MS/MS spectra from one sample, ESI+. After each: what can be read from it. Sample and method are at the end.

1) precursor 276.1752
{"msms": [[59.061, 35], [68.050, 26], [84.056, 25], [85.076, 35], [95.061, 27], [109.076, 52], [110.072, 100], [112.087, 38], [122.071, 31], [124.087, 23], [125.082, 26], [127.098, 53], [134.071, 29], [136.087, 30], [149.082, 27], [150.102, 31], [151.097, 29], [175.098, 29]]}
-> Low-mass fragments fit 85.076 C4H9N2+, 68.050 C4H6N+, 59.061 C2H7N2+. Formula: undetermined. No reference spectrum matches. RT 11.1 min.

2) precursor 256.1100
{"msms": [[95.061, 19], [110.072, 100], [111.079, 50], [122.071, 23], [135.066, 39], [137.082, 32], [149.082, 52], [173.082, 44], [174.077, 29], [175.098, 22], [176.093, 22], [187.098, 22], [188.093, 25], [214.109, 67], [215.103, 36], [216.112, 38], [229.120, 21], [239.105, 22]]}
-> Reads as magnesium adduct ion (MgC18H16+). RT 11.3 min.

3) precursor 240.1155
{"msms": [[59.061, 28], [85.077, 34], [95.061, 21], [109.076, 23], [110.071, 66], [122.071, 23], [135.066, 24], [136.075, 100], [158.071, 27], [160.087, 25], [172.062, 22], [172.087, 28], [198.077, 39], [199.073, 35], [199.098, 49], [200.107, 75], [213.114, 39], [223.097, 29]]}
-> Low-mass fragments fit 109.076 C6H9N2+, 95.061 C5H7N2+, 85.077 C4H9N2+, 59.061 C2H7N2+. Formula: undetermined. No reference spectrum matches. RT 11.5 min.

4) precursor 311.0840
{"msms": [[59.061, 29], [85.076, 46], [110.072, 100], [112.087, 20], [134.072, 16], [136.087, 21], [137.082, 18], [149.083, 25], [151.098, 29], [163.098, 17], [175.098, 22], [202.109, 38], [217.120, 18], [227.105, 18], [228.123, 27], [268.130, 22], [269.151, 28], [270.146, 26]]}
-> Low-mass fragments fit 85.076 C4H9N2+, 59.061 C2H7N2+. Formula: undetermined. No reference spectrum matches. RT 11.6 min.

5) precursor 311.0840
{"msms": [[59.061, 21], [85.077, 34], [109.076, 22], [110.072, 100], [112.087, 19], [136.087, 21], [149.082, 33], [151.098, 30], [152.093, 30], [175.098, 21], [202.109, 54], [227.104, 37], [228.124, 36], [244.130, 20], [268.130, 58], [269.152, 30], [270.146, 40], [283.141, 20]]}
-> Low-mass fragments fit 109.076 C6H9N2+, 85.077 C4H9N2+, 59.061 C2H7N2+. Formula: undetermined. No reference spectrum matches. RT 12.0 min.

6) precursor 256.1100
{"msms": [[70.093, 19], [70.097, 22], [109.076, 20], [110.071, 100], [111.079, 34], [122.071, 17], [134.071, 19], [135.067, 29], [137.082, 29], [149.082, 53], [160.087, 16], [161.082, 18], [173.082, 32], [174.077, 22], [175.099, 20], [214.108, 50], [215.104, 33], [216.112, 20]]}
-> Reads as inorganic or metal-containing ion. A better scan would help confirm this. RT 12.0 min.

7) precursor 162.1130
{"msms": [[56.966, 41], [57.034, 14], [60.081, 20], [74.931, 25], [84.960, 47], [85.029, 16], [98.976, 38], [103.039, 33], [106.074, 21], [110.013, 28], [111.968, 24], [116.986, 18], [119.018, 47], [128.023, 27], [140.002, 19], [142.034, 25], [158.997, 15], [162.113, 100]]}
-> The ion is C7H16NO3+. Some main peaks are unassigned, so the spectrum may be mixed. RT 12.2 min.

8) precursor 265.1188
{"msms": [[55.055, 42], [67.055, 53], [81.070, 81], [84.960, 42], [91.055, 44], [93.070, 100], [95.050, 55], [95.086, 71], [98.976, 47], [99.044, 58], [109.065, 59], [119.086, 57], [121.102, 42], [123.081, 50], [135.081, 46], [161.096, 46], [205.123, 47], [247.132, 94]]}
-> Best ion formula, uncertain: C13H17N2O4+. A better scan would help confirm this. RT 12.2 min.
Peaks: 161.096 = C11H13O+ | 135.081 = C9H11O+ | 123.081 = C8H11O+ | 121.102 = C9H13+ | 119.086 = C9H11+ | 109.065 = C7H9O+ | 99.044 = C5H7O2+ | 95.086 = C7H11+ | 95.050 = C6H7O+ | 93.070 = C7H9+ | 91.055 = C7H7+ | 81.070 = C6H9+ | 67.055 = C5H7+ | 55.055 = C4H7+
Structure candidates for C13H16N2O4 [M+H]+, most likely first: Phenylacetylglutamine, NC(=O)CCC(NC(=O)Cc1ccccc1)C(=O)O: 0.17 | other: 0.83

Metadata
Source given for the study: chemicals
Acquired on: Q Exactive Plus
This injection: setting: Metal surface; material: phenylacetyl L-glutamine; time: 45 min; dose: 1 uM
Project: Swabbing Project Massive Documents data
Keywords: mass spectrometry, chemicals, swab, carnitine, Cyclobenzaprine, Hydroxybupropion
